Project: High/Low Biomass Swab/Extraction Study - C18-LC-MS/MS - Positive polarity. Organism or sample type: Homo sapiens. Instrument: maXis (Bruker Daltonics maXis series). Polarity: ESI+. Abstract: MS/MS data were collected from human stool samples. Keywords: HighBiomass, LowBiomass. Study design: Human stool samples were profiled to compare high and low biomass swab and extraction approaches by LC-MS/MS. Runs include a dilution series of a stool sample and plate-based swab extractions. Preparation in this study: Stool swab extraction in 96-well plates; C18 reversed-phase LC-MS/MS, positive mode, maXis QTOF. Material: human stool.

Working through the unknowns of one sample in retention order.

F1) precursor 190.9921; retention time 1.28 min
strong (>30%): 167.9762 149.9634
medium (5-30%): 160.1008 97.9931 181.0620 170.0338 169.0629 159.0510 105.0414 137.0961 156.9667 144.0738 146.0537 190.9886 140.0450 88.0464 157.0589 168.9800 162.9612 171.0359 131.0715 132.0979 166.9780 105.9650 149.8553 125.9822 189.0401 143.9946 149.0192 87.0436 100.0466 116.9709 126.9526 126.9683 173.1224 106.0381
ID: Precursor loses C2H4 to 162.9612. No formula scored well. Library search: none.

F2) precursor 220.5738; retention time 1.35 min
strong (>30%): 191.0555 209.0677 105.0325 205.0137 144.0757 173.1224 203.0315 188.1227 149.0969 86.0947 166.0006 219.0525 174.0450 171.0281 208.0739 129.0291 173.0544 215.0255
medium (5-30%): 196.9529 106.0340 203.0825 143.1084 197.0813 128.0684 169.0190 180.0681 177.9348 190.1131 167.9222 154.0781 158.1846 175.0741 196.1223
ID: No formula scored well. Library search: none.

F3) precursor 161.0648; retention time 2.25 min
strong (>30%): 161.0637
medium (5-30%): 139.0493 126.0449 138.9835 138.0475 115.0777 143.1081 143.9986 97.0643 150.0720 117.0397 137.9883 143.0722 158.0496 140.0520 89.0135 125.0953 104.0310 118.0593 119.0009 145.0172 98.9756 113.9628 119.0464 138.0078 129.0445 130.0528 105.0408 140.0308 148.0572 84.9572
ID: Precursor loses HNCO to 118.0593. No formula scored well. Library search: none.

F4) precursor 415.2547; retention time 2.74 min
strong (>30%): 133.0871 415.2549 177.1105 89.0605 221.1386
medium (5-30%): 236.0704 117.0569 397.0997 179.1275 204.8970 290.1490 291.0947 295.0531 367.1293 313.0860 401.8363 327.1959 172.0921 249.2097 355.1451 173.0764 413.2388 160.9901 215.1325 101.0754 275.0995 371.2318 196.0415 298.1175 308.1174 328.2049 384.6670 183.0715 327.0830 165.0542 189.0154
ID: Tentatively Nonaethylene glycol, OCCOCCOCCOCCOCCOCCOCCOCCOCCO (C18H38O10, [M+H]+). Much of the strong signal is not assigned to this ion.

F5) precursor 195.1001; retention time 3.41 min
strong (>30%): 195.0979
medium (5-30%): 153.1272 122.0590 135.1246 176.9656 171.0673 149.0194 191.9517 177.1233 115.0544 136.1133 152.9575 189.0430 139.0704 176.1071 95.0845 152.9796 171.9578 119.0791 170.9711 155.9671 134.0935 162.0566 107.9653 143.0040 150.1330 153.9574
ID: Composition C9H16NaO3+; not identified further. This ion alone may not settle the call.

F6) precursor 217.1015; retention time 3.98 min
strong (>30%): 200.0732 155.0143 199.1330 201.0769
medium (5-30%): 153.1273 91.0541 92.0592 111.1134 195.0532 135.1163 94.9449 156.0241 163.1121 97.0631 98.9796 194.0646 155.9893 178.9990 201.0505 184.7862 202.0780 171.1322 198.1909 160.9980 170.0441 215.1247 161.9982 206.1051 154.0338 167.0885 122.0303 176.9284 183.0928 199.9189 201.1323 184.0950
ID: Composition C9H17N2O2S+; not identified further. This scan alone may not settle the call.

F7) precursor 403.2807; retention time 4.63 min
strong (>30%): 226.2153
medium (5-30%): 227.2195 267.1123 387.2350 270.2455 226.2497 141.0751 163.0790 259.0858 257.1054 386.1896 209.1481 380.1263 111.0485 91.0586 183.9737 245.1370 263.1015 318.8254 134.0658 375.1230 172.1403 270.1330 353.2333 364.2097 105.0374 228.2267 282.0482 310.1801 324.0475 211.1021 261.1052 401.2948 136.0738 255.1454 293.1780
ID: Tentative composition C20H39N2O6+. (p = 0.57).
Possible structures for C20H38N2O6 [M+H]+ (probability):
  CCCCCCCCCCCC(=O)NCCN(CCOCC(=O)O)CC(=O)O: 38%
  none of these: 62%
Peaks:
  m/z 270.2455 C16H32NO2+
  m/z 245.1370 C12H21O5+
  m/z 226.2153 C14H28NO+
  m/z 209.1481 C8H21N2O4+

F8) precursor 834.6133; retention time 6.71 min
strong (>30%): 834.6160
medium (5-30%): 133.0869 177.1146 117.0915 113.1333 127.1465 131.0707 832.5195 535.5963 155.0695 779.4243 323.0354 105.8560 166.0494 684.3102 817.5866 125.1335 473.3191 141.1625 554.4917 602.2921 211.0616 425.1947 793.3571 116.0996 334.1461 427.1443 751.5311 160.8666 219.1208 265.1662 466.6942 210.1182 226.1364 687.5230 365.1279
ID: Tentative composition C48H84NO10+. This spectrum alone may not be enough to confirm it. (p = 0.54).
Peaks:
  m/z 834.6160 C48H84NO10+ (precursor)
  m/z 817.5866 C48H81O10+
  m/z 751.5311 C43H75O10+
  m/z 687.5230 C42H71O7+
  m/z 554.4917 C37H64NO2+
  m/z 425.1947 C25H29O6+
  m/z 334.1461 C21H20NO3+
  m/z 265.1662 C12H25O6+
  m/z 211.0616 C10H11O5+
  m/z 166.0494 C8H8NO3+
  m/z 155.0695 C8H11O3+
  m/z 141.1625 C10H21+
  m/z 131.0707 C6H11O3+
  m/z 125.1335 C9H17+
  m/z 117.0915 C6H13O2+
  m/z 113.1333 C8H17+

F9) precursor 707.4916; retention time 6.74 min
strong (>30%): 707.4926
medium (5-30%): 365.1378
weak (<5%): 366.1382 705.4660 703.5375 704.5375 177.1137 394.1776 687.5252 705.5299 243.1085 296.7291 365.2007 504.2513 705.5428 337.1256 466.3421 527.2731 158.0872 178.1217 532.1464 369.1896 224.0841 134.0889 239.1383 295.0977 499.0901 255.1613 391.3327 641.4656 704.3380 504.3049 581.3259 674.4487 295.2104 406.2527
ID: Tentative composition C35H72NaO12+. This ion alone may not settle the call.

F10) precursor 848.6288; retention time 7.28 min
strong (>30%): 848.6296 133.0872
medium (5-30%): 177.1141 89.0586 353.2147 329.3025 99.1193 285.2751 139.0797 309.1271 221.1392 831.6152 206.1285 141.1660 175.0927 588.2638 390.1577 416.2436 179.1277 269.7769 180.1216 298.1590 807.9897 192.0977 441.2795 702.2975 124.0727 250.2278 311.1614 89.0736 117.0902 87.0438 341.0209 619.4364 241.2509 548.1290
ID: Fragments with one fitting formula: 89.0586 C4H9O2+, 87.0438 C4H7O2+. Often a marker: 89.0586 (polyethylene glycol unit); isomers are possible. No formula scored well. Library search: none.

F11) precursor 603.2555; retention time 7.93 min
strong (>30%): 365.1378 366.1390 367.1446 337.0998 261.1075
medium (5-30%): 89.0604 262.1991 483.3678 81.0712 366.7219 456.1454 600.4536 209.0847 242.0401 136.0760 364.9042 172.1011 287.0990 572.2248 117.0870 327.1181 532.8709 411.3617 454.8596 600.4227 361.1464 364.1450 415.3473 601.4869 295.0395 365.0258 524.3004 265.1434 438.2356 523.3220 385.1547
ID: Fragments with one fitting formula: 89.0604 C4H9O2+, 81.0712 C6H9+. Often a marker: 89.0604 (polyethylene glycol unit); isomers are possible. No formula scored well. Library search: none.

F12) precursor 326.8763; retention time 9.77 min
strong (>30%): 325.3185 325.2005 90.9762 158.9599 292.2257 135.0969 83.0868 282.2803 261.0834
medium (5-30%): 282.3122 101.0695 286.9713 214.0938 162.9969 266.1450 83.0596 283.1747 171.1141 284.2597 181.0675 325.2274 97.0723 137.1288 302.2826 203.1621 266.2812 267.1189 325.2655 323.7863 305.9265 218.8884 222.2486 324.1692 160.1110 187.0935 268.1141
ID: Fragments with one fitting formula: 101.0695 C4H9N2O+, 83.0868 C6H11+. No formula scored well. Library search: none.
